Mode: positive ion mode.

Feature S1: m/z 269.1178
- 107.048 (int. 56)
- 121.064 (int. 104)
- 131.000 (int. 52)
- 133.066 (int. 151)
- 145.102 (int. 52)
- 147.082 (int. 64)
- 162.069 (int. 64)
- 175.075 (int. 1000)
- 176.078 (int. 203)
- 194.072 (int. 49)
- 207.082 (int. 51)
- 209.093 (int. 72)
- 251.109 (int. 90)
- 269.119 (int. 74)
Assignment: Composition C17H17O3+; not identified further. This scan alone may not settle the call. Retention time: 261 s.
Annotated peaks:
  145.102: C11H13+
  147.082: C10H11O+
  175.075: C11H11O2+ (C6H6O lost)
  207.082: C15H11O+ (C2H6O2 lost)
  251.109: C17H15O2+ (H2O lost)
  269.119: precursor
Possible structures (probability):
  0.30 Diphenolic acid, CC(CCC(=O)O)(c1ccc(O)cc1)c1ccc(O)cc1 as [M+H-H2O]+
  0.03 CC(=O)C(=Cc1ccc(O)cc1)Cc1ccc(O)cc1 as [M+H]+
  0.67 something else

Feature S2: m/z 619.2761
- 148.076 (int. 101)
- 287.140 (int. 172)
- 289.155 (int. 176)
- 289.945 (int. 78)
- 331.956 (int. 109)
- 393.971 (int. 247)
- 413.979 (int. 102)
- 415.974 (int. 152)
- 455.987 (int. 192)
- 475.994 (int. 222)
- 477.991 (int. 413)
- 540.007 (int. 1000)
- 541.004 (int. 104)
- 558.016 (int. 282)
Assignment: Composition C33H39N4O8+; not identified further. This scan alone may not settle the call. Much of the strong signal is not assigned to this ion. Retention time: 262 s.

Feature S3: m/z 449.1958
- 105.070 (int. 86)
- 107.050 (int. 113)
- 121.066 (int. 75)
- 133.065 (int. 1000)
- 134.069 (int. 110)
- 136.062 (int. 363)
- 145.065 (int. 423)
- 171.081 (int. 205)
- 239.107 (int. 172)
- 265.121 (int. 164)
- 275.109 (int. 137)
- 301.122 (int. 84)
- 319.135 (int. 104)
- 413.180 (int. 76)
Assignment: C27H29O6+; most likely C27H28O6 as [M+H]+. No structure assigned. Retention time: 263 s.
Annotated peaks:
  105.070: C8H9+
  107.050: C7H7O+
  121.066: C8H9O+
  133.065: C9H9O+
  145.065: C10H9O+
  171.081: C12H11O+
  239.107: C16H15O2+
  275.109: C19H15O2+
  301.122: C21H17O2+

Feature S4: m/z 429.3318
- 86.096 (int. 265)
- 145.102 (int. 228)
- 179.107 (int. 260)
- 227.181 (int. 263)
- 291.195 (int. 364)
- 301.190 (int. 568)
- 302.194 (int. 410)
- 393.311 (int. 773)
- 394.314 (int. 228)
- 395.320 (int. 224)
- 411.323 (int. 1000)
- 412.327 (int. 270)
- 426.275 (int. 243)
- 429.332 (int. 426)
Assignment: C23H45N2O5+; most likely C23H44N2O5 as [M+H]+. No structure assigned. Retention time: 266 s.
Annotated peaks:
  86.096: C5H12N+
  145.102: C11H13+
  179.107: C11H15O2+
  227.181: C17H23+
  393.311: C23H41N2O3+ (2 H2O lost)
  411.323: C23H43N2O4+ (H2O lost)
  429.332: precursor

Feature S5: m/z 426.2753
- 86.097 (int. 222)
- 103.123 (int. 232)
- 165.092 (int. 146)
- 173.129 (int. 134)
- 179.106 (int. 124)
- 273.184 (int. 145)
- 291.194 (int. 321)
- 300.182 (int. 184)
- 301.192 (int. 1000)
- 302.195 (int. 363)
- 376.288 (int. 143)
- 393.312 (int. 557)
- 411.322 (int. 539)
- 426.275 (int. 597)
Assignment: Low-mass fragments fit 103.123 C5H15N2+, 86.097 C5H12N+. Retention time: 266 s.

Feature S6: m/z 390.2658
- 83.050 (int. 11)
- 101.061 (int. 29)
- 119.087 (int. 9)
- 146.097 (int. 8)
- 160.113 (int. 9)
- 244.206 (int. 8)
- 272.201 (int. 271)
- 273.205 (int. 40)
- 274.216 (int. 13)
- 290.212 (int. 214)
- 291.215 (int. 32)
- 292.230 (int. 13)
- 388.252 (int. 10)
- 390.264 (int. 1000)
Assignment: C23H36NO4+; most likely C23H35NO4 as [M+H]+. No structure assigned. Retention time: 266 s.
Annotated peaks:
  101.061: C5H9O2+
  272.201: C18H26NO+
  274.216: C18H28NO+
  290.212: C18H28NO2+
  390.264: precursor

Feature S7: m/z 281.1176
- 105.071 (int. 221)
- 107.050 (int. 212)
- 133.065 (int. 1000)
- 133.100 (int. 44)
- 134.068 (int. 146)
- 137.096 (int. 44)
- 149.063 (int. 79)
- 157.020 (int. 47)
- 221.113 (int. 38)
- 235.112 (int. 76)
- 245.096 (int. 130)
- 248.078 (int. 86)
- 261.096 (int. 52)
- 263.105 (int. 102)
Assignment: Composition C18H17O3+; not identified further. This scan alone may not settle the call. Retention time: 268 s.
Annotated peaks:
  105.071: C8H9+
  107.050: C7H7O+
  133.065: C9H9O+
  235.112: C17H15O+ (CH2O2 lost)
  245.096: C18H13O+ (2 H2O lost)
Possible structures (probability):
  0.30 Enterolactone, O=C1OCC(Cc2cccc(O)c2)C1Cc1cccc(O)c1 as [M+H-H2O]+
  0.05 O=C1c2ccc(O)cc2CC12CCc1cc(O)ccc1C2 as [M+H]+
  0.03 CC1c2cc(O)ccc2C(=O)C12Cc1ccc(O)cc1C2 as [M+H]+
  0.62 something else

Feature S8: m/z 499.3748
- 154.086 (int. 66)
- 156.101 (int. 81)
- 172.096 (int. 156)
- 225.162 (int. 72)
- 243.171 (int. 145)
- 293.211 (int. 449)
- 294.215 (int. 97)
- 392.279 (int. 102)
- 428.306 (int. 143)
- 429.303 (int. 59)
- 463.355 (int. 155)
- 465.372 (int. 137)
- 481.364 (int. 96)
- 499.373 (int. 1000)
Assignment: Best ion formula, uncertain: C27H51N2O6+. Retention time: 269 s.
Annotated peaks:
  154.086: C8H12NO2+
  172.096: C8H14NO3+
  243.171: C12H23N2O3+
  293.211: C18H29O3+
  463.355: C27H47N2O4+ (2 H2O lost)
  481.364: C27H49N2O5+ (H2O lost)
  499.373: precursor

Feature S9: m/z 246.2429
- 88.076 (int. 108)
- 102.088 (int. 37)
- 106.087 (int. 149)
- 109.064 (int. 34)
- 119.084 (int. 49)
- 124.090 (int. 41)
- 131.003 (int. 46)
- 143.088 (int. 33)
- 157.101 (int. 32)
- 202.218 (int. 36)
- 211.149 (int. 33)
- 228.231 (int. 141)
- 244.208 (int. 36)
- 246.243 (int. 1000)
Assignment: Composition C14H32NO2+; not identified further. Retention time: 272 s.

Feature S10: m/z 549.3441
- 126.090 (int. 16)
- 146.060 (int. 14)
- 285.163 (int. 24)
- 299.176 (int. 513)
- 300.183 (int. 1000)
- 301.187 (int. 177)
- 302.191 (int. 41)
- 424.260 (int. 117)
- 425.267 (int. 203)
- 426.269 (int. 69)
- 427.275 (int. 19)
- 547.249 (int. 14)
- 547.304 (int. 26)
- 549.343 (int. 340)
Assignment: Candidate ion formulas, none certain: C32H45N4O4+ (score 0.09, explains 88%). Retention time: 274 s.

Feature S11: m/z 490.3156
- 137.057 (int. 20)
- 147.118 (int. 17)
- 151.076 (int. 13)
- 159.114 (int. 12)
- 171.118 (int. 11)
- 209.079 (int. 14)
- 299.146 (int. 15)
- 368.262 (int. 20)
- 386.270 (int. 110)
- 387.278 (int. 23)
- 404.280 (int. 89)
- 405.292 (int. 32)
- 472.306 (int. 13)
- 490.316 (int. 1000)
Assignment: Best ion formula, uncertain: C28H44NO6+. This scan alone may not settle the call. Retention time: 281 s.
Annotated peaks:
  147.118: C11H15+
  151.076: C9H11O2+
  171.118: C13H15+
  386.270: C24H36NO3+
  387.278: C24H37NO3+•
  404.280: C24H38NO4+ (C4H6O2 lost)
  472.306: C28H42NO5+ (H2O lost)
  490.316: precursor

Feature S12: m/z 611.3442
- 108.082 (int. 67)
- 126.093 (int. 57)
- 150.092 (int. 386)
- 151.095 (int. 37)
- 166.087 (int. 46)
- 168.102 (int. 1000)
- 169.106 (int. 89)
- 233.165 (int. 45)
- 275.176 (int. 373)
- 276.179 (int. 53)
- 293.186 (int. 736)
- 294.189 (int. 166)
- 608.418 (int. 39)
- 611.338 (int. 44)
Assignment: C33H47N4O7+; most likely C33H46N4O7 as [M+H]+. No structure assigned. Class: Tetrapyrroles and derivatives. This scan alone may not settle the call. Retention time: 285 s.
Annotated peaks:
  150.092: C9H12NO+
  166.087: C9H12NO2+
  168.102: C9H14NO2+
  233.165: C14H21N2O+
  275.176: C16H23N2O2+
  293.186: C16H25N2O3+
  611.338: precursor

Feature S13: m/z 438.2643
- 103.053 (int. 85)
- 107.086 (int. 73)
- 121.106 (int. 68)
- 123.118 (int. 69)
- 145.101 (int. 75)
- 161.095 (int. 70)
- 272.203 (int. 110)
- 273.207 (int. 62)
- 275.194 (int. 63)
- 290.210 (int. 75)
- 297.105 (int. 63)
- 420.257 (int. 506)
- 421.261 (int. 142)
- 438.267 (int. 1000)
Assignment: Best ion formula, uncertain: C27H36NO4+. Retention time: 296 s.

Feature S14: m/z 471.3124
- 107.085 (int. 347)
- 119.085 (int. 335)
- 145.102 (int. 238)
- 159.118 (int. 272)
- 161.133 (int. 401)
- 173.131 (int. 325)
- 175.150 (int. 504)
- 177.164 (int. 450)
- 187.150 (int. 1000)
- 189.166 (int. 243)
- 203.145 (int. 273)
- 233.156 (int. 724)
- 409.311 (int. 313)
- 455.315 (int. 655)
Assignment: Low-mass fragments fit 161.133 C12H17+, 145.102 C11H13+, 107.085 C8H11+. Retention time: 296 s.

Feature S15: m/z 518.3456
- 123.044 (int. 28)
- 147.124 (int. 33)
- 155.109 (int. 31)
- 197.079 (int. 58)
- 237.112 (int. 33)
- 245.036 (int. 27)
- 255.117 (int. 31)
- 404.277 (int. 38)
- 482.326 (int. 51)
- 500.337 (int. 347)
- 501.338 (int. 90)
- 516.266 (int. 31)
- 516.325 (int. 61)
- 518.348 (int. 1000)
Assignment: Best ion formula, uncertain: C28H49NNaO6+. Retention time: 305 s.
Annotated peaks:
  197.079: C8H14NaO4+
  237.112: C13H17O4+
  404.277: C22H39NNaO4+
  500.337: C28H47NNaO5+ (H2O lost)
  518.348: precursor

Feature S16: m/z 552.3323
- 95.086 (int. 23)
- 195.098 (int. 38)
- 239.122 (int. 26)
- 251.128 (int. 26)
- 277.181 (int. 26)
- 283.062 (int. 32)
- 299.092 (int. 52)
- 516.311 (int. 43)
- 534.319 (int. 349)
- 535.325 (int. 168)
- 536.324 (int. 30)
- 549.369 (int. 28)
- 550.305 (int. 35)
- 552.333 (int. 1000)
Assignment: Best ion formula, uncertain: C33H46NO6+. This scan alone may not settle the call. Retention time: 306 s.

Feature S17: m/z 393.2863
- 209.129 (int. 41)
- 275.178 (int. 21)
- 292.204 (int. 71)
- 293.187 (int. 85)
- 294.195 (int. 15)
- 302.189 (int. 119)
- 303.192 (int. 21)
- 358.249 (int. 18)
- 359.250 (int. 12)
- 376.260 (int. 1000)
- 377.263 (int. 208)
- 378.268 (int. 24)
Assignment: Tentatively CC(C)(C)C(=O)Nc1cc(NC(=O)C(C)(C)C)cc(NC(=O)C(C)(C)C)c1 (C21H33N3O3, [M+NH4]+). Class: Benzene and substituted derivatives. Retention time: 327 s.
Annotated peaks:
  209.129: C11H17N2O2+
  293.187: C16H25N2O3+
  302.189: C19H26O3+•
  376.260: C21H34N3O3+ (NH3 lost)
Possible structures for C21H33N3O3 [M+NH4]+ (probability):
  0.67 CC(C)(C)C(=O)Nc1cc(NC(=O)C(C)(C)C)cc(NC(=O)C(C)(C)C)c1
  0.05 N-[3,5-bis(2-methylbutanoylamino)phenyl]-2-methylbutanamide, CCC(C)C(=O)Nc1cc(NC(=O)C(C)CC)cc(NC(=O)C(C)CC)c1
  0.28 something else

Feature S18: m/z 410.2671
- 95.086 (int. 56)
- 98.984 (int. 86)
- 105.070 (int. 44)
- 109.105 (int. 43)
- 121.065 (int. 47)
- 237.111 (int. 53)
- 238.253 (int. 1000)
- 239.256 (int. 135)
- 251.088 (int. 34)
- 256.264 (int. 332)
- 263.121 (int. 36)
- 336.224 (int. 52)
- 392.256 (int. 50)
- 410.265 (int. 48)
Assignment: C19H41NO6P+; most likely C19H40NO6P as [M+H]+. No structure assigned. Retention time: 353 s.
Annotated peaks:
  95.086: C7H11+
  98.984: H4O4P+
  105.070: C8H9+
  121.065: C8H9O+
  238.253: C16H32N+
  256.264: C16H34NO+
  392.256: C19H39NO5P+ (H2O lost)
  410.265: precursor

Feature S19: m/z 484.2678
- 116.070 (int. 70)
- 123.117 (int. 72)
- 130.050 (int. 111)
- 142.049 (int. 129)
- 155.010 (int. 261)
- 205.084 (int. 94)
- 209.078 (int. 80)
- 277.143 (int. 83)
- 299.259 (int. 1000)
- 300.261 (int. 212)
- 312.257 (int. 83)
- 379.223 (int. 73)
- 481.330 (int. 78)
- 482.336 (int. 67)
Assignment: Likely the lipid LPS 15:0 (C21H42NO9P, [M+H]+). Retention time: 355 s.
Annotated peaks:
  116.070: C5H10NO2+
  123.117: C9H15+
  130.050: C5H8NO3+
  155.010: C3H8O5P+
  299.259: C18H35O3+

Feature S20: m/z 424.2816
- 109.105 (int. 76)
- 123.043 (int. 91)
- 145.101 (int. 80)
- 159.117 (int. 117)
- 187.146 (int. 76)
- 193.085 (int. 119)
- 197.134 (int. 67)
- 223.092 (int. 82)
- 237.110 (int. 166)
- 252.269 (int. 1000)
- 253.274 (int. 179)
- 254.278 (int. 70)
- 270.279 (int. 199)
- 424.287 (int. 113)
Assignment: Best ion formula, uncertain: C20H43NO6P+. This scan alone may not settle the call. Retention time: 369 s.
Annotated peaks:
  145.101: C11H13+
  159.117: C12H15+
  252.269: C17H34N+
  270.279: C17H36NO+
  424.287: precursor

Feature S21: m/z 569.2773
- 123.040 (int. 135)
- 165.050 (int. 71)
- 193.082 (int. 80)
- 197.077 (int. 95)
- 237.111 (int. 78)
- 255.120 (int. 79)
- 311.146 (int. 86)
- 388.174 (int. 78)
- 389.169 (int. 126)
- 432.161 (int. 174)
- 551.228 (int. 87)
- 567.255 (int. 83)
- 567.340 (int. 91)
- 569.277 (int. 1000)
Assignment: Best ion formula, uncertain: C33H37N4O5+. This scan alone may not settle the call. Retention time: 371 s.

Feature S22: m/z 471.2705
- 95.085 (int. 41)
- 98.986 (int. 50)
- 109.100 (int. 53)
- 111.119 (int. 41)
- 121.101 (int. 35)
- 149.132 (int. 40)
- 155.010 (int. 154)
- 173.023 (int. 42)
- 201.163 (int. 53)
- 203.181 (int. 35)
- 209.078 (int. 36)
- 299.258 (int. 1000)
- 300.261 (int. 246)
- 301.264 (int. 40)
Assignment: Tentatively the lipid LPG 15:0 (C21H43O9P, [M+H]+). This scan alone may not settle the call. Retention time: 374 s.
Annotated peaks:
  95.085: C7H11+
  201.163: C15H21+
  299.258: C18H35O3+

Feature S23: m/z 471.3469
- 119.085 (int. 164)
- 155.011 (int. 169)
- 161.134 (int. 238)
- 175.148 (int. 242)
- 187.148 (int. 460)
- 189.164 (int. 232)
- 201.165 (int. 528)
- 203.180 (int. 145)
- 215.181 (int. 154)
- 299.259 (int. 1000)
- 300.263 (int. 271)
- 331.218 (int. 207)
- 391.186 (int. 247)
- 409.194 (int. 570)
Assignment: Best ion formula, uncertain: C30H47O4+. Class: Prenol lipids. This scan alone may not settle the call. Retention time: 376 s.
Annotated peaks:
  175.148: C13H19+
  187.148: C14H19+
  189.164: C14H21+
  201.165: C15H21+
  203.180: C15H23+
  215.181: C16H23+
  299.259: C18H35O3+

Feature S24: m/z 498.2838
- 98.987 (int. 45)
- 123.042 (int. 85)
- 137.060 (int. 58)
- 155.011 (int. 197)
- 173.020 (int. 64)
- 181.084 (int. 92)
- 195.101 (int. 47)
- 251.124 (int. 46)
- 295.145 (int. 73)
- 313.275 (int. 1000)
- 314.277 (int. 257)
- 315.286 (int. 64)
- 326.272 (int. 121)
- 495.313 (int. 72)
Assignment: Composition C22H45NO9P+; not identified further. Class: Glycerophospholipids. This scan alone may not settle the call. Retention time: 377 s.
Annotated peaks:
  137.060: C8H9O2+
  155.011: C3H8O5P+
  195.101: C11H15O3+
  313.275: C19H37O3+

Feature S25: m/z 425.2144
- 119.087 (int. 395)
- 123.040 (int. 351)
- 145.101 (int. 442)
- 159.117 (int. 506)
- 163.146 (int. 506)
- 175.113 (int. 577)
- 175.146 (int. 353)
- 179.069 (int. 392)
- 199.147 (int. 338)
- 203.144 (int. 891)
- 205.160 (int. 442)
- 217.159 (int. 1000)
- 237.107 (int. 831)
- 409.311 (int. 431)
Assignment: Best ion formula, uncertain: C20H34NaO8+. The call may need more than this one scan. Retention time: 381 s.
Annotated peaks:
  119.087: C9H11+
  145.101: C11H13+
  159.117: C12H15+
  175.113: C12H15O+
  179.069: C8H12NaO3+
  203.144: C14H19O+
  205.160: C14H21O+
  217.159: C15H21O+

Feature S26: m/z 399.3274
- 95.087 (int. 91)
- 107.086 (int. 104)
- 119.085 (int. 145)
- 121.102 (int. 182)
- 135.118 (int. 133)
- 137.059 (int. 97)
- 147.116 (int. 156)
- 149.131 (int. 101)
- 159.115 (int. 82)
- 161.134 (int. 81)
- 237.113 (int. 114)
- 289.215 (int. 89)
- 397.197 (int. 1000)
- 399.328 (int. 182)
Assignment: Best ion formula, uncertain: C27H43O2+. This scan alone may not settle the call. Much of the strong signal is not assigned to this ion. Retention time: 383 s.

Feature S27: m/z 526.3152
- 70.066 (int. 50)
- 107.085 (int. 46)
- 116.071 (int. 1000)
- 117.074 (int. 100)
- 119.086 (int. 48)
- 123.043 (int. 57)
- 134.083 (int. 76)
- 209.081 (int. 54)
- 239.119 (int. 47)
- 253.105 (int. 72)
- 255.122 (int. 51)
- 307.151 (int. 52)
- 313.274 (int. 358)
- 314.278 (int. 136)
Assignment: Tentatively the lipid LPS 18:0 (C24H48NO9P, [M+H]+). Retention time: 385 s.
Annotated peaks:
  70.066: C4H8N+
  116.071: C5H10NO2+
  119.086: C9H11+
  209.081: C11H13O4+
  255.122: C13H19O5+
  313.274: C19H37O3+

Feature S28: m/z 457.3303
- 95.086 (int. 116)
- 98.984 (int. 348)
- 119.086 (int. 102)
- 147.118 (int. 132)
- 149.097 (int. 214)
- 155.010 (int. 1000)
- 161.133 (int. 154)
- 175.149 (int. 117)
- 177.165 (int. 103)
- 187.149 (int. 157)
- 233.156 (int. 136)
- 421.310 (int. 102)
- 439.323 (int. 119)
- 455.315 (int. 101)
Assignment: Composition C29H45O4+; not identified further. This scan alone may not settle the call. Retention time: 386 s.

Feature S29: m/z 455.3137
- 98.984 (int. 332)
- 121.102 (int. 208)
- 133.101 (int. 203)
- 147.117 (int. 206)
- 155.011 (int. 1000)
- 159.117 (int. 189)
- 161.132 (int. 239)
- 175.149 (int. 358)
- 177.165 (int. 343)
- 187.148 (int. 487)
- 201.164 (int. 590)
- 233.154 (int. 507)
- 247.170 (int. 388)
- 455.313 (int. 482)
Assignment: Best ion formula, uncertain: C27H44NaO4+. This scan alone may not settle the call. Retention time: 391 s.
Annotated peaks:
  121.102: C9H13+
  133.101: C10H13+
  147.117: C11H15+
  159.117: C12H15+
  161.132: C12H17+
  175.149: C13H19+
  177.165: C13H21+
  187.148: C14H19+
  201.164: C15H21+
  233.154: C15H21O2+
  247.170: C16H23O2+
  455.313: precursor
Possible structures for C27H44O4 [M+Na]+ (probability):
  0.14 Calcitetrol, C=C1C(=CC=C2CCCC3(C)C2CCC3C(C)CCC(O)C(C)(C)O)CC(O)CC1O
  0.86 something else

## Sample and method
Sample origin: Ceratotherium simum simum
Instrument: maXis
Preparation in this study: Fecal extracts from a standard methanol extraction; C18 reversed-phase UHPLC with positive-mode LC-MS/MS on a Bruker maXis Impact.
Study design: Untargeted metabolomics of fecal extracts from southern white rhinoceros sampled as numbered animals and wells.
Material: feces
Extract: methanol
Method: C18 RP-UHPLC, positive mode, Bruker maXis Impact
Study: SD Zoo - TheWilds - Maxis
Repository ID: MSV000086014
